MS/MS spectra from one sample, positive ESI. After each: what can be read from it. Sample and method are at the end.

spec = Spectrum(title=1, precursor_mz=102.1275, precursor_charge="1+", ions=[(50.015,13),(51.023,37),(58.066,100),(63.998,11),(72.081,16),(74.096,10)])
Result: [M+H]+ of C6H15N, probably Triethylamine, CCN(CC)CC. Likely class: Organonitrogen compounds. Retention time: 3.1 min.
Assigned peaks: 58.066 C3H8N+ loss of C3H8; 72.081 C4H10N+ loss of C2H6; 74.096 C4H12N+ loss of C2H4
Candidates for C6H15N [M+H]+, with the chance of each: Triethylamine, CCN(CC)CC, p=75%; not listed, p=25%

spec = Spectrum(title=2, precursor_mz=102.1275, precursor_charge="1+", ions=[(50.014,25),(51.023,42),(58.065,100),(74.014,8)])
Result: [M+H]+ of C6H15N, probably Triethylamine, CCN(CC)CC. Likely class: Organonitrogen compounds. Retention time: 3.3 min.
Assigned peaks: 58.065 C3H8N+ loss of C3H8
Candidates for C6H15N [M+H]+, with the chance of each: Triethylamine, CCN(CC)CC, p=76%; not listed, p=24%

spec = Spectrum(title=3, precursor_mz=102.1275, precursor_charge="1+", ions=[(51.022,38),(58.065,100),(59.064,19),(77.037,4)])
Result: [M+H]+ of C6H15N, probably Triethylamine, CCN(CC)CC. Likely class: Organonitrogen compounds. Retention time: 3.3 min.
Assigned peaks: 58.065 C3H8N+ loss of C3H8
Candidates for C6H15N [M+H]+, with the chance of each: Triethylamine, CCN(CC)CC, p=76%; not listed, p=24%

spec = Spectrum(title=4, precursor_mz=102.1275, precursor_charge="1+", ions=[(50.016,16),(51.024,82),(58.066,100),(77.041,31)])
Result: C6H16N+; most likely C6H15N as [M+H]+. No structure assigned. Retention time: 2.9 min.

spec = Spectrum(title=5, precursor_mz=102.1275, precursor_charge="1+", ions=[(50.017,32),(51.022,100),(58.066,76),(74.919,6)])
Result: C6H16N+; most likely C6H15N as [M+H]+. No structure assigned. Retention time: 3.0 min.

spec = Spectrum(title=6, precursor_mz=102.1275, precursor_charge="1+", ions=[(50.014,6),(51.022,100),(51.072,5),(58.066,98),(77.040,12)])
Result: C6H16N+; most likely C6H15N as [M+H]+. No structure assigned. Retention time: 2.9 min.

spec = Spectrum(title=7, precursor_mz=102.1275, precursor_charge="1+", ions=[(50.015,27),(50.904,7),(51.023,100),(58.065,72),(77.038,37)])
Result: C6H16N+; most likely C6H15N as [M+H]+. No structure assigned. Retention time: 3.0 min.

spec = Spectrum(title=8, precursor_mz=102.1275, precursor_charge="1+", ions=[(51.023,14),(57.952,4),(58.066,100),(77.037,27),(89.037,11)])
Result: Tentatively Triethylamine, CCN(CC)CC (C6H15N, [M+H]+). Likely class: Organonitrogen compounds. Retention time: 3.0 min.
Assigned peaks: 58.066 C3H8N+ loss of C3H8
Candidates for C6H15N [M+H]+, with the chance of each: Triethylamine, CCN(CC)CC, p=58%; not listed, p=42%

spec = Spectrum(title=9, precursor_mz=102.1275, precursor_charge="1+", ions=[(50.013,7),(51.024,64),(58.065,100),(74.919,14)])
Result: [M+H]+ of C6H15N, probably Triethylamine, CCN(CC)CC. Likely class: Organonitrogen compounds. Retention time: 3.1 min.
Assigned peaks: 58.065 C3H8N+ loss of C3H8
Candidates for C6H15N [M+H]+, with the chance of each: Triethylamine, CCN(CC)CC, p=76%; not listed, p=24%

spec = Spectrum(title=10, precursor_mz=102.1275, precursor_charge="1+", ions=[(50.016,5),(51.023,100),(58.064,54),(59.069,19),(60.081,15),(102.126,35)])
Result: C6H16N+; most likely C6H15N as [M+H]+. No structure assigned. Retention time: 3.3 min.

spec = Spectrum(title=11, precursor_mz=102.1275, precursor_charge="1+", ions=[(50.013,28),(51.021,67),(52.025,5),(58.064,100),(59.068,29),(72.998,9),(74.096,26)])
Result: C6H16N+; most likely C6H15N as [M+H]+. No structure assigned. Likely class: Organonitrogen compounds. A better scan would help confirm this. Retention time: 3.2 min.
Assigned peaks: 58.064 C3H8N+ loss of C3H8; 74.096 C4H12N+ loss of C2H4
Candidates, with the chance of each: Triethylamine, CCN(CC)CC as [M+H]+, p=28%; trimethyl(propyl)azanium, CCC[N+](C)(C)C as [M]+, p=18%; N,N-dimethylbutylamine, CCCCN(C)C as [M+H]+, p=5%; not listed, p=49%

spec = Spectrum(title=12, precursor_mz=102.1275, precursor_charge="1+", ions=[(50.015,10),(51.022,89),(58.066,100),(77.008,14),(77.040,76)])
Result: C6H16N+; most likely C6H15N as [M+H]+. No structure assigned. Retention time: 3.2 min.

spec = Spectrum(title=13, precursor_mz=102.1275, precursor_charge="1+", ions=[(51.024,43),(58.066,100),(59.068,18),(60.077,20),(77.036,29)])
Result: C6H16N+; most likely C6H15N as [M+H]+. No structure assigned. Retention time: 3.3 min.

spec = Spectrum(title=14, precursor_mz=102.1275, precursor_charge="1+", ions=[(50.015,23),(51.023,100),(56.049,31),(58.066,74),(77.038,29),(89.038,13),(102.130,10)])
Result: C6H16N+; most likely C6H15N as [M+H]+. No structure assigned. Retention time: 3.0 min.

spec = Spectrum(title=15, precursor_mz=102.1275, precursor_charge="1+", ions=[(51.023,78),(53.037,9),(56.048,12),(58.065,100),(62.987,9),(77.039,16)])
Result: C6H16N+; most likely C6H15N as [M+H]+. No structure assigned. Retention time: 3.3 min.

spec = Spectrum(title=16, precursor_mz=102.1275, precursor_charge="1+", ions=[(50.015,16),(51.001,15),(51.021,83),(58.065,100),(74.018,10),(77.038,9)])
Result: C6H16N+; most likely C6H15N as [M+H]+. No structure assigned. Retention time: 3.2 min.

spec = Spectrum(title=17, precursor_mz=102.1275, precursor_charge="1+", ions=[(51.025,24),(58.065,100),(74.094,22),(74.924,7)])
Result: C6H16N+; most likely C6H15N as [M+H]+. No structure assigned. Likely class: Organonitrogen compounds. A better scan would help confirm this. Retention time: 3.2 min.
Assigned peaks: 58.065 C3H8N+ loss of C3H8
Candidates for C6H15N [M+H]+, with the chance of each: Triethylamine, CCN(CC)CC, p=35%; 1,3-Dimethylbutylamine, CC(C)CC(C)N, p=9%; 4-methylpentan-1-amine, CC(C)CCCN, p=7%; N,N-dimethylbutylamine, CCCCN(C)C, p=5%; not listed, p=44%

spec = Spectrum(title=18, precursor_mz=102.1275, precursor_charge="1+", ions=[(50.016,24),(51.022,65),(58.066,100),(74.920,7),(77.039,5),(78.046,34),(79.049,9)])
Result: C6H16N+; most likely C6H15N as [M+H]+. No structure assigned. Retention time: 3.1 min.

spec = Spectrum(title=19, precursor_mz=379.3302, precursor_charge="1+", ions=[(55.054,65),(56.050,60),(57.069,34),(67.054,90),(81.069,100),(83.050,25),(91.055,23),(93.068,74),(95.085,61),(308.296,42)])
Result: Best ion formula, uncertain: C23H43N2O2+. Retention time: 3.2 min.
Assigned peaks: 55.054 C4H7+; 56.050 C3H6N+; 57.069 C4H9+; 67.054 C5H7+; 81.069 C6H9+; 83.050 C5H7O+; 91.055 C7H7+; 95.085 C7H11+; 308.296 C20H38NO+ loss of C3H5NO

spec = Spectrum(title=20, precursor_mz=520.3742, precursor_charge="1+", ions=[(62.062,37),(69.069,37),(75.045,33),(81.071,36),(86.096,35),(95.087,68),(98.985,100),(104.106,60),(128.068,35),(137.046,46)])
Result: Low-mass fragments fit 104.106 C5H14NO+, 95.087 C7H11+, 86.096 C5H12N+, 81.071 C6H9+, 75.045 C3H7O2+, 69.069 C5H9+. Possible markers: 104.106 (choline). Retention time: 3.1 min.

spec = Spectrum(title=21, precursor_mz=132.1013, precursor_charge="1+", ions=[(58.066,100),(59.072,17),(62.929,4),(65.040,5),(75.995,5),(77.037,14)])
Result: Composition C6H14NO2+; not identified further. A better scan would help confirm this. Retention time: 3.1 min.
Assigned peaks: 58.066 C3H8N+ loss of C3H6O2
Candidates, with the chance of each: Alanine betaine, CC(C(=O)[O-])[N+](C)(C)C as [M+H]+, p=30%; (2-methoxy-2-oxoethyl)-trimethylazanium, COC(=O)C[N+](C)(C)C as [M]+, p=6%; Beta-alanine betaine, C[N+](C)(C)CCC(=O)[O-] as [M+H]+, p=4%; (3-hydroxy-2-oxopropyl)-trimethylazanium, C[N+](C)(C)CC(=O)CO as [M]+, p=3%; not listed, p=57%

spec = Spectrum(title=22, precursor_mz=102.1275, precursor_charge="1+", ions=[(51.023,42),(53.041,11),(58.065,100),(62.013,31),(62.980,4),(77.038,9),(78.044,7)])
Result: C6H16N+; most likely C6H15N as [M+H]+. No structure assigned. A better scan would help confirm this. Retention time: 3.0 min.
Assigned peaks: 58.065 C3H8N+ loss of C3H8
Candidates for C6H15N [M+H]+, with the chance of each: Triethylamine, CCN(CC)CC, p=27%; hexylamine, CCCCCCN, p=9%; Dipropylamine, CCCNCCC, p=7%; not listed, p=57%

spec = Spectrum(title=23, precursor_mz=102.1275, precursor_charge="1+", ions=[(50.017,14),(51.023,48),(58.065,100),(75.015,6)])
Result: [M+H]+ of C6H15N, probably Triethylamine, CCN(CC)CC. Likely class: Organonitrogen compounds. Retention time: 3.0 min.
Assigned peaks: 58.065 C3H8N+ loss of C3H8
Candidates for C6H15N [M+H]+, with the chance of each: Triethylamine, CCN(CC)CC, p=76%; not listed, p=24%

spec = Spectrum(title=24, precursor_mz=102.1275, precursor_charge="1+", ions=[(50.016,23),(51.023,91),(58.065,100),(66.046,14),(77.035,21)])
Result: C6H16N+; most likely C6H15N as [M+H]+. No structure assigned. Retention time: 3.2 min.

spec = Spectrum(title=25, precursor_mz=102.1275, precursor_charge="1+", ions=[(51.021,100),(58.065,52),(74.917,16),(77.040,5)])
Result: Composition C6H16N+; not identified further. A better scan would help confirm this. Some main peaks are unassigned, so the spectrum may be mixed. Retention time: 3.1 min.

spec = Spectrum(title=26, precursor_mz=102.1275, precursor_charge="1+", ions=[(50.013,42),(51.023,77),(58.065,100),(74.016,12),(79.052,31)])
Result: C6H16N+; most likely C6H15N as [M+H]+. No structure assigned. Retention time: 3.0 min.

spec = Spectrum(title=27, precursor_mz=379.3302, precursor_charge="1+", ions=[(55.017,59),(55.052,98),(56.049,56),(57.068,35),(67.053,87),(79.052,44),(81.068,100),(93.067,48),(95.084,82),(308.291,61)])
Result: Low-mass fragments fit 56.049 C3H6N+, 55.017 C3H3O+. Retention time: 3.2 min.

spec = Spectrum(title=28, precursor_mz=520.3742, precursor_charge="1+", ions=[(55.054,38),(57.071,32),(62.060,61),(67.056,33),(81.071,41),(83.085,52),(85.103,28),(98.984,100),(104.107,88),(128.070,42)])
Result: Low-mass fragments fit 104.107 C5H14NO+, 83.085 C6H11+, 81.071 C6H9+, 62.060 C2H8NO+, 57.071 C4H9+, 55.054 C4H7+. Possible markers: 104.107 (choline). Ranked ion formulas (unconfirmed): C27H55NO6P+ (82% of fragment height). Retention time: 3.1 min.

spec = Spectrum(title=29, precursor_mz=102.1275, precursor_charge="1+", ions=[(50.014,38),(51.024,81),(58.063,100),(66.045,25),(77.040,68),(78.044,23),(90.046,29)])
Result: Composition C6H16N+; not identified further. A better scan would help confirm this. Some main peaks are unassigned, so the spectrum may be mixed. Retention time: 3.1 min.

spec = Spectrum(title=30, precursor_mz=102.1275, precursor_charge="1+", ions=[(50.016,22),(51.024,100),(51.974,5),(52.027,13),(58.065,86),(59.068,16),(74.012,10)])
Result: C6H16N+; most likely C6H15N as [M+H]+. No structure assigned. Retention time: 3.4 min.

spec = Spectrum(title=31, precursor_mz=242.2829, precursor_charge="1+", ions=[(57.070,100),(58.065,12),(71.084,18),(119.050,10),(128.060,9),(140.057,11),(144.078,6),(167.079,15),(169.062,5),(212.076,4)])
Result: Composition C16H36N+; not identified further. Likely class: Organonitrogen compounds. A better scan would help confirm this. Retention time: 3.3 min.
Assigned peaks: 57.070 C4H9+ loss of C12H27N; 58.065 C3H8N+ loss of C13H28; 71.084 C5H11+ loss of C11H25N

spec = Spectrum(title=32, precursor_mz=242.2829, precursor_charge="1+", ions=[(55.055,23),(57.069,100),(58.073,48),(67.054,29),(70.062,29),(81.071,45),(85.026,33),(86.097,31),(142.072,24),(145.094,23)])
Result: Composition C16H36N+; not identified further. Some main peaks are unassigned, so the spectrum may be mixed. Retention time: 3.3 min.

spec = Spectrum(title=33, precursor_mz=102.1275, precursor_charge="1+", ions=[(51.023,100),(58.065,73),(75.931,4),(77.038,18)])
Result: C6H16N+; most likely C6H15N as [M+H]+. No structure assigned. Retention time: 3.4 min.

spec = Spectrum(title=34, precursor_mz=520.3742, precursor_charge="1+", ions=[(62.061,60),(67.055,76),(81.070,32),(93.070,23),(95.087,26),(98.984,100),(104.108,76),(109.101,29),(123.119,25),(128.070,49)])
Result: Ranked ion formulas (unconfirmed): C27H55NO6P+ (88% of fragment height). If right, neutral C27H54NO6P, [M+H]+. If C27H55NO6P+: peaks explained: 128.070 C6H10NO2+, 109.101 C8H13+, 104.108 C5H14NO+, 98.984 H4O4P+, 95.087 C7H11+, 93.070 C7H9+, 81.070 C6H9+, 67.055 C5H7+, 62.061 C2H8NO+. Retention time: 3.1 min.

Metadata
Source given for the study: Marine sponges, algae and tunicates
Preparation in this study: Ethanol extracts partitioned with n-BuOH, analysed by UPLC-QTOF-MS/MS (Agilent 6545); pure compounds run as authentic standards.
Study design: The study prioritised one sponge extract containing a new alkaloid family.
Material: marine sponge n-BuOH extract
Extract: n-BuOH partition of EtOH extract
Method: UPLC-QTOF MS/MS, Agilent 6545
Title: Marine Specimens Lab
